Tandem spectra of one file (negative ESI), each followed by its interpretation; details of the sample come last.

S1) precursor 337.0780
337.0777(999) (precursor), 277.0566(182) (C10H13O9- (C2H4O2 lost)), 179.0565(22) (C6H11O6-), 175.0238(16), 174.0172(164) (C6H6O6-•), 158.0825(375), 157.0145(37) (C6H5O5-), 156.0674(24), 129.0197(23) (C5H5O4-), 127.0036(28) (C5H3O4-), 115.0042(57) (C4H3O4-), 113.9961(177) (C4H2O4-•), 113.0248(76) (C5H5O3-), 111.0092(22) (C5H3O3-), 101.0246(23) (C4H5O3-), 99.0090(52) (C4H3O3-), 89.0246(53) (C3H5O3-), 87.0089(24) (C3H3O3-), 85.0297(71) (C4H5O2-), 83.0139(17) (C4H3O2-), 71.0139(72) (C3H3O2-), 68.9982(29) (C3HO2-), 59.0139(88) (C2H3O2-)
ID: Composition C12H17O11-; not identified further. Class: Fatty Acyls. Energy setting: 27.5.

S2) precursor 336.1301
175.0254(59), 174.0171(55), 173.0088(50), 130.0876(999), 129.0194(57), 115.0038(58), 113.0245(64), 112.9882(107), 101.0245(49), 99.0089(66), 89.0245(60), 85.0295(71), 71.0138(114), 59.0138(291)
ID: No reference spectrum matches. Candidate ion formulas, none certain: C13H22NO9- (97% of fragment height). Assuming C13H22NO9-: assigned ions: 175.0254 C6H7O6-, 173.0088 C6H5O6-, 130.0876 C6H12NO2-, 129.0194 C5H5O4-, 115.0038 C4H3O4-, 113.0245 C5H5O3-, 112.9882 C4HO4-, 101.0245 C4H5O3-, 99.0089 C4H3O3-, 89.0245 C3H5O3-, 85.0295 C4H5O2-, 71.0138 C3H3O2-, 59.0138 C2H3O2-. Energy setting: 27.5.

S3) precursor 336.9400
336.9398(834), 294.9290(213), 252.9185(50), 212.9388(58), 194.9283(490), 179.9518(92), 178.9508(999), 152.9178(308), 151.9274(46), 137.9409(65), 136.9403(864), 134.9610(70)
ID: Reads as inorganic or metal-containing ion. Energy setting: 27.5.

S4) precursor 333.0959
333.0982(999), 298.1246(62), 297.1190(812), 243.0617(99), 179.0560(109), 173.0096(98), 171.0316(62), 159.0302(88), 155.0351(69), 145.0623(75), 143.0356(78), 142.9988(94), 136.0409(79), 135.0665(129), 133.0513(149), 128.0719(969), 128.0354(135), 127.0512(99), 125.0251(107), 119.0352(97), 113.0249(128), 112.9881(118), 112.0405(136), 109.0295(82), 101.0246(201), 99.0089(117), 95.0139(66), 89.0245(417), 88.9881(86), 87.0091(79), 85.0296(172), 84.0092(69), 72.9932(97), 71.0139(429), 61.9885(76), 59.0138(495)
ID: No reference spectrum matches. Formula: undetermined. Precursor loses HCl to 297.1190. Fragments with one fitting formula: 173.0096 C6H5O6-, 159.0302 C6H7O5-, 155.0351 C7H7O4-, 145.0623 C5H9N2O3-, 143.0356 C6H7O4-, 142.9988 C5H3O5-, 135.0665 C5H11O4-, 133.0513 C5H9O4-, 128.0719 C6H10NO2-, 128.0354 C5H6NO3-, 127.0512 C5H7N2O2-, 119.0352 C4H7O4-, 113.0249 C5H5O3-, 112.0405 C5H6NO2-, 109.0295 C6H5O2-, 101.0246 C4H5O3-, 99.0089 C4H3O3-, 95.0139 C5H3O2-, 89.0245 C3H5O3-, 87.0091 C3H3O3-, 85.0296 C4H5O2-, 84.0092 C3H2NO2-, 72.9932 C2HO3-, 71.0139 C3H3O2-, 59.0138 C2H3O2-. Energy setting: 27.5.

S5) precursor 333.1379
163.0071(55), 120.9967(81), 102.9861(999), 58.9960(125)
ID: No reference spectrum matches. Candidate ion formulas, none certain: C15H25O6S- (95% of fragment height). Energy setting: 27.5.

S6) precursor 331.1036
331.1030(57) (precursor), 169.0507(102) (C8H9O4-), 168.0429(522) (C8H8O4-•), 167.0351(120) (C8H7O4-), 154.0245(47), 153.0195(999) (C7H5O4-), 137.9961(79), 125.0246(66) (C6H5O3-), 110.0011(61)
ID: [M-H]- of C14H20O9; a weak lead is Koaburaside, COc1cc(OC2OC(CO)C(O)C(O)C2O)cc(OC)c1O or something close to it. Class: Organooxygen compounds. Energy setting: 27.5.
Chance of each structure for C14H20O9 [M-H]-: Koaburaside, COc1cc(OC2OC(CO)C(O)C(O)C2O)cc(OC)c1O 0.41; Leonuriside A, COc1cc(O)cc(OC)c1OC1OC(CO)C(O)C(O)C1O 0.07; other 0.52

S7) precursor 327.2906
327.2905(860) (precursor), 59.0138(999) (C2H3O2-)
ID: Ion C20H39O3-, likely [M-H]- of C20H40O3; structure open. Energy setting: 27.5.

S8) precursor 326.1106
165.0558(49) (C9H9O3-), 164.0439(47), 146.0249(59), 134.0475(999) (C5H4N5-), 120.0538(49), 119.0503(43) (C8H7O-), 61.9883(64), 59.0138(155) (C2H3O2-)
ID: [M+CH3COO]- of C10H13N5O4; best candidate, uncertain: Adenosine, Nc1ncnc2c1ncn2C1OC(CO)C(O)C1O. Energy setting: 27.5.
Chance of each structure for C10H13N5O4 [M+CH3COO]-: Adenosine, Nc1ncnc2c1ncn2C1OC(CO)C(O)C1O 0.69; other 0.31

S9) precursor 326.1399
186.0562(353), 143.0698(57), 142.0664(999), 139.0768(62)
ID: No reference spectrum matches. Candidate ion formulas, none certain: C19H20NO4- (80% of fragment height). Top candidate: [M-H]- of C19H21NO4. Assuming C19H20NO4-: peaks explained: 186.0562 C11H8NO2-, 142.0664 C10H8N-, 139.0768 C8H11O2-. Energy setting: 27.5.

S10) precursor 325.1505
265.1292(160) (C11H21O7- (C2H4O2 lost)), 163.0402(145) (C9H7O3-), 161.0456(53) (C6H9O5-), 119.0505(166) (C8H7O-), 101.0247(54) (C4H5O3-), 71.0139(51) (C3H3O2-), 59.0138(999) (C2H3O2-)
ID: Ion C13H25O9-, likely [M+CH3COO]- of C11H22O7; structure open. Energy setting: 27.5.

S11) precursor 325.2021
325.2022(999) (precursor), 307.1916(48) (C18H27O4- (H2O lost)), 289.1818(40) (C18H25O3- (2 H2O lost)), 249.1504(43) (C15H21O3- (C3H8O2 lost)), 237.1496(52) (C14H21O3- (C4H8O2 lost)), 235.1335(53) (C14H19O3- (C4H10O2 lost)), 227.1291(38) (C12H19O4- (C6H10O lost)), 213.1135(30) (C11H17O4-), 211.1340(353) (C12H19O3-), 199.1333(62) (C11H19O3-), 198.1223(38), 197.1185(649) (C11H17O3-), 193.1231(30) (C12H17O2-), 183.1390(36) (C11H19O2-), 181.1238(71) (C11H17O2-), 169.1243(66) (C10H17O2-), 127.0768(34) (C7H11O2-), 125.0611(53) (C7H9O2-), 109.0660(305) (C7H9O-), 107.0504(29) (C7H7O-), 97.0660(36) (C6H9O-), 97.0297(59) (C5H5O2-), 95.0505(28) (C6H7O-), 85.0660(42) (C5H9O-), 83.0503(42) (C5H7O-), 80.0270(29), 73.0294(28) (C3H5O2-), 71.0502(86) (C4H7O-), 71.0138(63) (C3H3O2-), 69.0346(40) (C4H5O-), 59.0138(193) (C2H3O2-), 57.0345(60) (C3H5O-)
ID: Tentatively the lipid FA 18:3;O3 (C18H30O5, [M-H]-). Energy setting: 27.5.

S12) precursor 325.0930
325.0933(68) (precursor), 163.0403(85) (C9H7O3-), 146.0332(57), 145.0297(999) (C9H5O2-), 119.0504(54) (C8H7O-), 117.0349(193) (C8H5O-), 59.0138(49) (C2H3O2-)
ID: [M-H]- of C15H18O8; a weak lead is O=C(C=Cc1ccc(O)cc1)OC1C(O)OC(CO)C(O)C1O or something close to it. Energy setting: 27.5.
Chance of each structure for C15H18O8 [M-H]-: O=C(C=Cc1ccc(O)cc1)OC1C(O)OC(CO)C(O)C1O 0.22; O=C(C=Cc1ccc(O)cc1)OC1C(CO)OC(O)C(O)C1O 0.03; other 0.75

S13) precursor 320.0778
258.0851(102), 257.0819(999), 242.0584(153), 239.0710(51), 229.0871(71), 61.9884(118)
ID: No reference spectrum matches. Candidate ion formulas, none certain: C15H14NO7- (81% of fragment height). Energy setting: 27.5.

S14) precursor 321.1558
261.1346(45) (C12H21O6- (C2H4O2 lost)), 59.0138(999) (C2H3O2-)
ID: Ion C14H25O8-, likely [M-H]- of C14H26O8; structure open. Energy setting: 27.5.

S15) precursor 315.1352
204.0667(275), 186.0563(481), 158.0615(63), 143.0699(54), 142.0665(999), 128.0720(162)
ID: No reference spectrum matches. Candidate ion formulas, none certain: C17H19N2O4- (87% of fragment height). Top candidate: [M-H]- of C17H20N2O4. Assuming C17H19N2O4-: fragment formulas: 204.0667 C11H10NO3-, 186.0563 C11H8NO2-, 158.0615 C10H8NO-, 142.0665 C10H8N-, 128.0720 C6H10NO2-. Energy setting: 27.5.

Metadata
Organism listed for the study: Ziziphus jujuba
Instrument: Q Exactive
Study: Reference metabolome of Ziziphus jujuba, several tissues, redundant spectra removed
